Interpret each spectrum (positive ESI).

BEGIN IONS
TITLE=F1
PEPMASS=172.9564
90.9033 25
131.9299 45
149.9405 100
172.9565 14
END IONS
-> Likely inorganic or metal-containing ion.

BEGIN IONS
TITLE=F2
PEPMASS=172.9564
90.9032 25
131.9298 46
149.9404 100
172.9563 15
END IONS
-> Likely inorganic or metal-containing ion.

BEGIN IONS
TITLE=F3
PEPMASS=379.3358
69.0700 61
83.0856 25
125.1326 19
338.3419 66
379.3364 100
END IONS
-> Best ion formula, uncertain: C28H43+.
Peaks:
69.0700 = C5H9+
83.0856 = C6H11+
125.1326 = C9H17+
379.3364 = C28H43+ (precursor)

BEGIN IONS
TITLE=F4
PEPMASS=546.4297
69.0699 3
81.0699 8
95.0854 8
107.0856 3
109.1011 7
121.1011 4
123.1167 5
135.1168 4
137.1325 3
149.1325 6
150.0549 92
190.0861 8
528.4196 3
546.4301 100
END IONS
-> [M+H]+ of C37H55NO2, probably CC(C)=CCCC(C)=CCCC(C)=CCCC(C)=CCCC(C)=CCCC(C)=CCc1cc(C(=O)O)ccc1N. Likely class: Prenol lipids.
Peaks:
81.0699 = C6H9+
95.0854 = C7H11+
109.1011 = C8H13+
121.1011 = C9H13+
123.1167 = C9H15+
135.1168 = C10H15+
149.1325 = C11H17+
150.0549 = C8H8NO2+
190.0861 = C11H12NO2+
546.4301 = C37H56NO2+ (precursor)
Chance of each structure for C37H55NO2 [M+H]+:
CC(C)=CCCC(C)=CCCC(C)=CCCC(C)=CCCC(C)=CCCC(C)=CCc1cc(C(=O)O)ccc1N, p=71%
CC(C)=CCCC(C)=CCCC(C)=CCN(CC=C(C)CCC=C(C)CCC=C(C)C)c1cccc(C(=O)O)c1, p=3%
none of these, p=26%

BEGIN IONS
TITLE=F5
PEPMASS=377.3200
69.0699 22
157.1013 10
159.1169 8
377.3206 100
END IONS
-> Best ion formula, uncertain: C28H41+.
Peaks:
69.0699 = C5H9+
157.1013 = C12H13+
159.1169 = C12H15+
377.3206 = C28H41+ (precursor)
Chance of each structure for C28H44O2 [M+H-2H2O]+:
CC(C)C(C)C=CC(C)C1CCC2C3=CC=C4CC(O)C(O)CC4(C)C3CCC21C, p=6%
CC1=C(C=CC2=CCCC3(C)C2CCC3C(C)C=CC(C)C(C)C)CC(O)CC1O, p=4%
none of these, p=90%

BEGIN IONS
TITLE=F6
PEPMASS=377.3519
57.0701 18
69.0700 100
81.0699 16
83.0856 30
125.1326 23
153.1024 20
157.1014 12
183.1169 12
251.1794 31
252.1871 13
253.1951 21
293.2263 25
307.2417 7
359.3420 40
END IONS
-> The ion is C24H45N2O+. A better scan would help confirm this.
Peaks:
57.0701 = C4H9+
69.0700 = C5H9+
81.0699 = C6H9+
83.0856 = C6H11+
125.1326 = C9H17+
153.1024 = C8H13N2O+
157.1014 = C12H13+
183.1169 = C14H15+ loss of C10H30N2O
359.3420 = C24H43N2+ loss of H2O
Chance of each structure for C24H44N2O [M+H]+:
CCCCCCC(O)CC=CCCCCCCCC1=NC2CCCCC2N1, p=29%
none of these, p=71%

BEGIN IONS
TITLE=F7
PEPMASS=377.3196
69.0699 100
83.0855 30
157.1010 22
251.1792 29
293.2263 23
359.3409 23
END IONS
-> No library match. Formula candidates: C28H41+ (score 0.84, explains 86%). If C28H41+: fragment formulas: 293.2263 C22H29+, 251.1792 C19H23+, 157.1010 C12H13+, 83.0855 C6H11+, 69.0699 C5H9+.

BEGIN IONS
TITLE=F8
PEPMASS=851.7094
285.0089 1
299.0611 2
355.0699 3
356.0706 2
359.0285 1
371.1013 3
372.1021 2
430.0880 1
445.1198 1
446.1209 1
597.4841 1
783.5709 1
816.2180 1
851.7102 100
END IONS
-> Likely siloxane background ion.

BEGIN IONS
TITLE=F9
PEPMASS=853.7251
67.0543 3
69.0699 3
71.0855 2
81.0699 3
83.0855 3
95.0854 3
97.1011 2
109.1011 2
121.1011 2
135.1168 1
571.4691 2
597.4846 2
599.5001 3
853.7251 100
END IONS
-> Likely formula C53H98O6 ([M+Na]+, ion C53H98NaO6+). Likely class: Glycerolipids.
Peaks:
67.0543 = C5H7+
69.0699 = C5H9+
71.0855 = C5H11+
81.0699 = C6H9+
83.0855 = C6H11+
95.0854 = C7H11+
97.1011 = C7H13+
109.1011 = C8H13+
121.1011 = C9H13+
135.1168 = C10H15+
571.4691 = C35H64NaO4+
597.4846 = C37H66NaO4+
599.5001 = C37H68NaO4+
853.7251 = C53H98NaO6+ (precursor)

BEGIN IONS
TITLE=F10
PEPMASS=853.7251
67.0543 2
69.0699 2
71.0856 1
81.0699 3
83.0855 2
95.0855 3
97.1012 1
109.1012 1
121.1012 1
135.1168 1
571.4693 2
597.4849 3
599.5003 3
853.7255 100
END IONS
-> Likely formula C53H98O6 ([M+Na]+, ion C53H98NaO6+). Likely class: Glycerolipids.
Peaks:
67.0543 = C5H7+
69.0699 = C5H9+
71.0856 = C5H11+
81.0699 = C6H9+
83.0855 = C6H11+
95.0855 = C7H11+
97.1012 = C7H13+
109.1012 = C8H13+
121.1012 = C9H13+
135.1168 = C10H15+
571.4693 = C35H64NaO4+
597.4849 = C37H66NaO4+
599.5003 = C37H68NaO4+
853.7255 = C53H98NaO6+ (precursor)

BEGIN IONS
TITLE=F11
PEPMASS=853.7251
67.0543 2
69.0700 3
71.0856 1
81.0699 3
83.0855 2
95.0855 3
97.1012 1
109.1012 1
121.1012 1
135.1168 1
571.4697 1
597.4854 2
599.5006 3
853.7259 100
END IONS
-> Likely formula C53H98O6 ([M+Na]+, ion C53H98NaO6+). Likely class: Glycerolipids.
Peaks:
67.0543 = C5H7+
69.0700 = C5H9+
71.0856 = C5H11+
81.0699 = C6H9+
83.0855 = C6H11+
95.0855 = C7H11+
97.1012 = C7H13+
109.1012 = C8H13+
121.1012 = C9H13+
135.1168 = C10H15+
571.4697 = C35H64NaO4+
597.4854 = C37H66NaO4+
599.5006 = C37H68NaO4+
853.7259 = C53H98NaO6+ (precursor)

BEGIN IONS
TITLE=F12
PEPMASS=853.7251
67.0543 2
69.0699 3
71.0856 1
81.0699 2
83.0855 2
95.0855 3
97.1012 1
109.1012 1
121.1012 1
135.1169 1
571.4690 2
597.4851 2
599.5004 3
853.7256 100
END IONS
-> Likely formula C53H98O6 ([M+Na]+, ion C53H98NaO6+). Likely class: Glycerolipids.
Peaks:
67.0543 = C5H7+
69.0699 = C5H9+
71.0856 = C5H11+
81.0699 = C6H9+
83.0855 = C6H11+
95.0855 = C7H11+
97.1012 = C7H13+
109.1012 = C8H13+
121.1012 = C9H13+
135.1169 = C10H15+
571.4690 = C35H64NaO4+
597.4851 = C37H66NaO4+
599.5004 = C37H68NaO4+
853.7256 = C53H98NaO6+ (precursor)

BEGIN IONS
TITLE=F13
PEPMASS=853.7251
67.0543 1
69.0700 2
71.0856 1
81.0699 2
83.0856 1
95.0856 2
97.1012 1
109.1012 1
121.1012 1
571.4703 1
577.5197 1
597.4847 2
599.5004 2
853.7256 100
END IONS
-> Likely formula C53H98O6 ([M+Na]+, ion C53H98NaO6+). Likely class: Glycerolipids.
Peaks:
67.0543 = C5H7+
69.0700 = C5H9+
71.0856 = C5H11+
81.0699 = C6H9+
83.0856 = C6H11+
95.0856 = C7H11+
97.1012 = C7H13+
109.1012 = C8H13+
121.1012 = C9H13+
577.5197 = C37H69O4+
597.4847 = C37H66NaO4+
599.5004 = C37H68NaO4+
853.7256 = C53H98NaO6+ (precursor)

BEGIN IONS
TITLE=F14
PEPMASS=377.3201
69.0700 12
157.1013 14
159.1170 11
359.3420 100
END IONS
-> The ion is C28H41+. A better scan would help confirm this.

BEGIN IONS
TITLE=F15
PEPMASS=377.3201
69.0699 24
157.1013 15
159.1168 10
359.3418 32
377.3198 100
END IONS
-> The ion is C28H41+. A better scan would help confirm this.
Peaks:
69.0699 = C5H9+
157.1013 = C12H13+
159.1168 = C12H15+
377.3198 = C28H41+ (precursor)

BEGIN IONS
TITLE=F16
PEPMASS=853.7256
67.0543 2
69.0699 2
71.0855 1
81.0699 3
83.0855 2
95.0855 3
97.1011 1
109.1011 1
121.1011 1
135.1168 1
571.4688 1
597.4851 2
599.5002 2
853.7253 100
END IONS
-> Likely formula C53H98O6 ([M+Na]+, ion C53H98NaO6+). Likely class: Glycerolipids.
Peaks:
67.0543 = C5H7+
69.0699 = C5H9+
71.0855 = C5H11+
81.0699 = C6H9+
83.0855 = C6H11+
95.0855 = C7H11+
97.1011 = C7H13+
109.1011 = C8H13+
121.1011 = C9H13+
135.1168 = C10H15+
571.4688 = C35H64NaO4+
597.4851 = C37H66NaO4+
599.5002 = C37H68NaO4+
853.7253 = C53H98NaO6+ (precursor)

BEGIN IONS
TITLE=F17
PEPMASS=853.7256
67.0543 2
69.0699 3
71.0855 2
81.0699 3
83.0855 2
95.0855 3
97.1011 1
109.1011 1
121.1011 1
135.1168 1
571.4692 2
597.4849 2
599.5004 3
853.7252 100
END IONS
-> Likely formula C53H98O6 ([M+Na]+, ion C53H98NaO6+). Likely class: Glycerolipids.
Peaks:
67.0543 = C5H7+
69.0699 = C5H9+
71.0855 = C5H11+
81.0699 = C6H9+
83.0855 = C6H11+
95.0855 = C7H11+
97.1011 = C7H13+
109.1011 = C8H13+
121.1011 = C9H13+
135.1168 = C10H15+
571.4692 = C35H64NaO4+
597.4849 = C37H66NaO4+
599.5004 = C37H68NaO4+
853.7252 = C53H98NaO6+ (precursor)

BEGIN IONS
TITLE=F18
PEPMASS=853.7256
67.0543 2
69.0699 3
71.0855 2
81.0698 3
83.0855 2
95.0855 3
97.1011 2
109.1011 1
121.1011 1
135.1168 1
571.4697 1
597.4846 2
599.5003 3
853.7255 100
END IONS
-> Likely formula C53H98O6 ([M+Na]+, ion C53H98NaO6+). Likely class: Glycerolipids.
Peaks:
67.0543 = C5H7+
69.0699 = C5H9+
71.0855 = C5H11+
81.0698 = C6H9+
83.0855 = C6H11+
95.0855 = C7H11+
97.1011 = C7H13+
109.1011 = C8H13+
121.1011 = C9H13+
135.1168 = C10H15+
571.4697 = C35H64NaO4+
597.4846 = C37H66NaO4+
599.5003 = C37H68NaO4+
853.7255 = C53H98NaO6+ (precursor)

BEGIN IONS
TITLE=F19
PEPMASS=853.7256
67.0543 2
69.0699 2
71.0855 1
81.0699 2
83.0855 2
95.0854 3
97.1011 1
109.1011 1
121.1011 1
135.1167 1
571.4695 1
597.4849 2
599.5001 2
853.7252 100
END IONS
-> Likely formula C53H98O6 ([M+Na]+, ion C53H98NaO6+). Likely class: Glycerolipids.
Peaks:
67.0543 = C5H7+
69.0699 = C5H9+
71.0855 = C5H11+
81.0699 = C6H9+
83.0855 = C6H11+
95.0854 = C7H11+
97.1011 = C7H13+
109.1011 = C8H13+
121.1011 = C9H13+
135.1167 = C10H15+
571.4695 = C35H64NaO4+
597.4849 = C37H66NaO4+
599.5001 = C37H68NaO4+
853.7252 = C53H98NaO6+ (precursor)

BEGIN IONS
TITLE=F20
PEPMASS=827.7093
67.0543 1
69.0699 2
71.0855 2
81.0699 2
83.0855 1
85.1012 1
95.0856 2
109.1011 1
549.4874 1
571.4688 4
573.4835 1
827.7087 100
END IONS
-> Likely formula C51H96O6 ([M+Na]+, ion C51H96NaO6+). Likely class: Glycerolipids.
Peaks:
67.0543 = C5H7+
69.0699 = C5H9+
71.0855 = C5H11+
81.0699 = C6H9+
83.0855 = C6H11+
85.1012 = C6H13+
95.0856 = C7H11+
109.1011 = C8H13+
549.4874 = C35H65O4+
571.4688 = C35H64NaO4+
573.4835 = C35H66NaO4+
827.7087 = C51H96NaO6+ (precursor)

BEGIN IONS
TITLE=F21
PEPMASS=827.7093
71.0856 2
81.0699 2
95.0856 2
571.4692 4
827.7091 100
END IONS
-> Best ion formula, uncertain: C51H96NaO6+.
Peaks:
71.0856 = C5H11+
81.0699 = C6H9+
95.0856 = C7H11+
571.4692 = C35H64NaO4+
827.7091 = C51H96NaO6+ (precursor)

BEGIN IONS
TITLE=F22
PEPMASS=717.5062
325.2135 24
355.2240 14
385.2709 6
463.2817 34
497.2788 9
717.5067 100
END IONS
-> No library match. Formula candidates: C39H74O9P+ (score 0.81, explains 85%). Top candidate: [M+H]+ of C39H73O9P. If C39H74O9P+: main product ions: 463.2817 C23H44O7P+, 385.2709 C18H42O6P+, 355.2240 C16H36O6P+, 325.2135 C15H34O5P+.

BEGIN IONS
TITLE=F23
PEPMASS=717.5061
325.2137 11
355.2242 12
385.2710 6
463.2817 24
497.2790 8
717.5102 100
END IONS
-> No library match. Formula candidates: C39H74O9P+ (score 0.80, explains 83%). Top candidate: [M+H]+ of C39H73O9P. If C39H74O9P+: fragments: 463.2817 C23H44O7P+, 385.2710 C18H42O6P+, 355.2242 C16H36O6P+, 325.2137 C15H34O5P+.

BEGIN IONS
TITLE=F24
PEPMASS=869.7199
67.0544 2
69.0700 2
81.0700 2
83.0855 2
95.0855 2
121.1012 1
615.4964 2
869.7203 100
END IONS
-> Best ion formula, uncertain: C53H98NaO7+.
Peaks:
67.0544 = C5H7+
69.0700 = C5H9+
81.0700 = C6H9+
83.0855 = C6H11+
95.0855 = C7H11+
121.1012 = C9H13+
869.7203 = C53H98NaO7+ (precursor)

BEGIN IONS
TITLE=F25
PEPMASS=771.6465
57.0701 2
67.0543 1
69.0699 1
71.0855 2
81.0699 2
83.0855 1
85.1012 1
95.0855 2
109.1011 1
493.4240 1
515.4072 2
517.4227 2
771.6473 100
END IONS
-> Likely formula C47H88O6 ([M+Na]+, ion C47H88NaO6+). Likely class: Glycerolipids.
Peaks:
57.0701 = C4H9+
67.0543 = C5H7+
69.0699 = C5H9+
71.0855 = C5H11+
81.0699 = C6H9+
83.0855 = C6H11+
85.1012 = C6H13+
95.0855 = C7H11+
109.1011 = C8H13+
515.4072 = C31H56NaO4+
517.4227 = C31H58NaO4+
771.6473 = C47H88NaO6+ (precursor)

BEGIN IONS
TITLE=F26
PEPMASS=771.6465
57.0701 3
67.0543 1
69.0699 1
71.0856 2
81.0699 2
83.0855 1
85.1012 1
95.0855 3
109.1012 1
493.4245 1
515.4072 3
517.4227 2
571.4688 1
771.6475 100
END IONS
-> Likely formula C47H88O6 ([M+Na]+, ion C47H88NaO6+). Likely class: Glycerolipids.
Peaks:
57.0701 = C4H9+
67.0543 = C5H7+
69.0699 = C5H9+
71.0856 = C5H11+
81.0699 = C6H9+
83.0855 = C6H11+
85.1012 = C6H13+
95.0855 = C7H11+
109.1012 = C8H13+
493.4245 = C31H57O4+
515.4072 = C31H56NaO4+
517.4227 = C31H58NaO4+
571.4688 = C35H64NaO4+
771.6475 = C47H88NaO6+ (precursor)

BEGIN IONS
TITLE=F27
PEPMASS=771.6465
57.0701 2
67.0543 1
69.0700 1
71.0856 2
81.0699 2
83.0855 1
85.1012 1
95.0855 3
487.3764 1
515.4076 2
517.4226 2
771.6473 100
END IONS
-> Likely formula C47H88O6 ([M+Na]+, ion C47H88NaO6+). Likely class: Glycerolipids.
Peaks:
57.0701 = C4H9+
67.0543 = C5H7+
69.0700 = C5H9+
71.0856 = C5H11+
81.0699 = C6H9+
83.0855 = C6H11+
85.1012 = C6H13+
95.0855 = C7H11+
487.3764 = C29H52NaO4+
515.4076 = C31H56NaO4+
517.4226 = C31H58NaO4+
771.6473 = C47H88NaO6+ (precursor)

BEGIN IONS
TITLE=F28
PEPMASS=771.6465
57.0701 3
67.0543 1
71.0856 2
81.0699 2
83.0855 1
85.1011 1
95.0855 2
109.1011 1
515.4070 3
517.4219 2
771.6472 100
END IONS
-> Likely formula C47H88O6 ([M+Na]+, ion C47H88NaO6+). Likely class: Glycerolipids.
Peaks:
57.0701 = C4H9+
67.0543 = C5H7+
71.0856 = C5H11+
81.0699 = C6H9+
83.0855 = C6H11+
85.1011 = C6H13+
95.0855 = C7H11+
109.1011 = C8H13+
515.4070 = C31H56NaO4+
517.4219 = C31H58NaO4+
771.6472 = C47H88NaO6+ (precursor)

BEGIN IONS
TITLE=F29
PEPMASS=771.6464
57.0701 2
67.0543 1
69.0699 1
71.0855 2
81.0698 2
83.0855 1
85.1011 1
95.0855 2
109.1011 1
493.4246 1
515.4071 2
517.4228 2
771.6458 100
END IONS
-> Likely formula C47H88O6 ([M+Na]+, ion C47H88NaO6+). Likely class: Glycerolipids.
Peaks:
57.0701 = C4H9+
67.0543 = C5H7+
69.0699 = C5H9+
71.0855 = C5H11+
81.0698 = C6H9+
83.0855 = C6H11+
85.1011 = C6H13+
95.0855 = C7H11+
109.1011 = C8H13+
493.4246 = C31H57O4+
515.4071 = C31H56NaO4+
517.4228 = C31H58NaO4+
771.6458 = C47H88NaO6+ (precursor)
